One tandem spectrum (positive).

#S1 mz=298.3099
298.310 100 C19H40NO+ (precursor)
284.946 1
270.235 1
257.266 1
256.261 2
242.252 2
214.225 2
208.072 1
203.138 1
186.180 2
172.087 1
144.137 2 C8H18NO+
135.116 2 C10H15+
130.128 4
128.110 2
117.151 1
116.106 3 C6H14NO+
113.022 1
111.085 1
110.099 1
102.091 12 C5H12NO+
100.116 2
100.077 3 C5H10NO+
95.085 2 C7H11+
Result: Likely formula C19H39NO ([M+H]+, ion C19H40NO+). tR 485 s.
Structure candidates for C19H39NO [M+H]+, most likely first: N,N-dimethylheptadecanamide, CCCCCCCCCCCCCCCCC(=O)N(C)C (0.46); not listed (0.54)

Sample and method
Source: Bacillus subtilis
Acquired on: maXis
Strain: EA-CB0015
Material: fengycin
Run type: standard
Data set: Morphotypes of Bacillus subtilis EA-CB0015
